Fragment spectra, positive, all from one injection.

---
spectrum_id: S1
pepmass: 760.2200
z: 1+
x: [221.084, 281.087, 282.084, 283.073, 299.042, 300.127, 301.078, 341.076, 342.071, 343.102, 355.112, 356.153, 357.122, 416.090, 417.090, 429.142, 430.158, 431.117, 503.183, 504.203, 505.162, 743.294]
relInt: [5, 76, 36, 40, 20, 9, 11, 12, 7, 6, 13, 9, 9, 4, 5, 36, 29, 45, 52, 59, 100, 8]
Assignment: Likely siloxane background ion. This scan alone may not settle the call. Estimated probability 0.93. Elutes at 1367 s.

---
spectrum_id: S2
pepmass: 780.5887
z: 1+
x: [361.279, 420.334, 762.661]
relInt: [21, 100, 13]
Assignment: The ion is C45H83NO7P+. This scan alone may not settle the call. Elutes at 1387 s.

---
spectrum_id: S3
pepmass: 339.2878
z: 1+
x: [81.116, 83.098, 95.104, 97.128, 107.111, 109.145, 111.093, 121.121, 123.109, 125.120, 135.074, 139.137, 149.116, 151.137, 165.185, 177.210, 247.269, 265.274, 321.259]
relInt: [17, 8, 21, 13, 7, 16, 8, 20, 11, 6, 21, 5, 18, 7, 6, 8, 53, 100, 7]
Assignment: Best ion formula, uncertain: C21H39O3+. This scan alone may not settle the call. Elutes at 1407 s.

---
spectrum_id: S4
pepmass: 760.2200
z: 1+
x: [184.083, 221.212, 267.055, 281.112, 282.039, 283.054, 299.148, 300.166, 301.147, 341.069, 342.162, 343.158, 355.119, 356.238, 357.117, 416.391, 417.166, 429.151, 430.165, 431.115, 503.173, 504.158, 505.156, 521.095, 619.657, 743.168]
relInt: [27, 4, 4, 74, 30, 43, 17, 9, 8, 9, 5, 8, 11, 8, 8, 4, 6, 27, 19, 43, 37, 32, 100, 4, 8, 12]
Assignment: Likely siloxane background ion. This scan alone may not settle the call. Estimated probability 0.93. Elutes at 1376 s.

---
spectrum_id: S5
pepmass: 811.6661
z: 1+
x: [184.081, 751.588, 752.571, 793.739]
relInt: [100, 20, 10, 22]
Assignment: Best ion formula, uncertain: C47H92N2O6P+. This scan alone may not settle the call. Elutes at 1332 s.

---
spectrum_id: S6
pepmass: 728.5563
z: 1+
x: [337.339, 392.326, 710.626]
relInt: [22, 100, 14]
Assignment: Best ion formula, uncertain: C41H79NO7P+. This scan alone may not settle the call. Elutes at 1328 s.

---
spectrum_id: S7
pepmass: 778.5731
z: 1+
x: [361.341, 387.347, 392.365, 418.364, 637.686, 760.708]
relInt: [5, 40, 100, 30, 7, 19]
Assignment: Best ion formula, uncertain: C45H81NO7P+. This scan alone may not settle the call. Estimated probability 0.80. Elutes at 1320 s.

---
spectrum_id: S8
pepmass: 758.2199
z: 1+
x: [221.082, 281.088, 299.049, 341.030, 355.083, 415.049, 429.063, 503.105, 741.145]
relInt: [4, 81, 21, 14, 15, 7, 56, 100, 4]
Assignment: Likely siloxane background ion. This scan alone may not settle the call. Estimated probability 0.93. Elutes at 1367 s.

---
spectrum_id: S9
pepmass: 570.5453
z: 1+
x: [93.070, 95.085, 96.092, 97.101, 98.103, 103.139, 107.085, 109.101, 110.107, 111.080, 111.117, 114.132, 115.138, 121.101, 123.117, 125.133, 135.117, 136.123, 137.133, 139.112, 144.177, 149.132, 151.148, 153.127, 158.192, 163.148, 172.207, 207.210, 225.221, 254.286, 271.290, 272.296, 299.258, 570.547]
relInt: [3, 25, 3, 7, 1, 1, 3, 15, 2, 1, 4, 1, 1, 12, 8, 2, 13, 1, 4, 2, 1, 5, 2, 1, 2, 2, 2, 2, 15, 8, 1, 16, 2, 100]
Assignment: Best ion formula, uncertain: C35H72NO4+. This scan alone may not settle the call. Estimated probability 0.74. Elutes at 1365 s.

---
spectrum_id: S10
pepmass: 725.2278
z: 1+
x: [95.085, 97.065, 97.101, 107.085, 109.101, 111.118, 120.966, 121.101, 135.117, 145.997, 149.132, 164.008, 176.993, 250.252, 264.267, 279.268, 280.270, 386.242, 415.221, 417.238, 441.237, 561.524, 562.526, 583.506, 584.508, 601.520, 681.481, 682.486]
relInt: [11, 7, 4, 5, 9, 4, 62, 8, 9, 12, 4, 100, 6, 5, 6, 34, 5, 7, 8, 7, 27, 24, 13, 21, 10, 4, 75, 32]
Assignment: Low-mass fragments fit 135.117 C10H15+, 121.101 C9H13+, 109.101 C8H13+, 97.065 C6H9O+, 95.085 C7H11+. No confident formula. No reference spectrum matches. Elutes at 1308 s.

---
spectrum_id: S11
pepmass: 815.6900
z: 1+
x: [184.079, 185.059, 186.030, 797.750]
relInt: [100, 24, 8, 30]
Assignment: Best ion formula, uncertain: C47H94N2O6P+. What was isolated is the M+2 isotope of that ion. Elutes at 1391 s.

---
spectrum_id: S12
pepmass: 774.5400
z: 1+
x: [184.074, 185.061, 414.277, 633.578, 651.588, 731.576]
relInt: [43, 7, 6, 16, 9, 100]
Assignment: Best ion formula, uncertain: C43H78NNaO7P+. This scan alone may not settle the call. Some main peaks are unassigned, so the spectrum may be mixed. Elutes at 1318 s.

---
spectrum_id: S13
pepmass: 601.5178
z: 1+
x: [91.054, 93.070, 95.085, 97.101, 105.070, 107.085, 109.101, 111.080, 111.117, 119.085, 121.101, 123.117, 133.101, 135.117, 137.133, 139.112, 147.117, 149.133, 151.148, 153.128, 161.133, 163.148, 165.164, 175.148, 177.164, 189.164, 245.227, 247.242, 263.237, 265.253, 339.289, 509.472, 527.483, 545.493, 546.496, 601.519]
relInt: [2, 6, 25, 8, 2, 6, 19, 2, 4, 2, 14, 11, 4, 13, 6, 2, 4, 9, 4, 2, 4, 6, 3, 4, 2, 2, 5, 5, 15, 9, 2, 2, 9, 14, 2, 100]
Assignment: Best ion formula, uncertain: C39H69O4+. Estimated probability 0.85. Elutes at 1352 s.

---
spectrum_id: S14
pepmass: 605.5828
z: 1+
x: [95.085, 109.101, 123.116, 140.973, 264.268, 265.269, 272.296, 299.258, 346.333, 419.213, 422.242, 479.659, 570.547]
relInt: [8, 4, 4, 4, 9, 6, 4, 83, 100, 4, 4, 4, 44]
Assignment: Losses from the precursor: H2O + NH3 to 570.547. Low-mass fragments fit 95.085 C7H11+. No confident formula. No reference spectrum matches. Elutes at 1364 s.

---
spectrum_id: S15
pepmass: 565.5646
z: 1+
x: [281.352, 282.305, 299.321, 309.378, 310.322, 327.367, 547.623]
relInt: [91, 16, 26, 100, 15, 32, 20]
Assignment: Best ion formula, uncertain: C36H73N2O2+. This scan alone may not settle the call. Some main peaks are unassigned, so the spectrum may be mixed. Elutes at 1373 s.

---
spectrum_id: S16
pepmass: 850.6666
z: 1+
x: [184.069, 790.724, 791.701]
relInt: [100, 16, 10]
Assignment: Best ion formula, uncertain: C50H93NO7P+. Elutes at 1385 s.

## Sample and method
Instrument: LTQ Velos ETD
Sample: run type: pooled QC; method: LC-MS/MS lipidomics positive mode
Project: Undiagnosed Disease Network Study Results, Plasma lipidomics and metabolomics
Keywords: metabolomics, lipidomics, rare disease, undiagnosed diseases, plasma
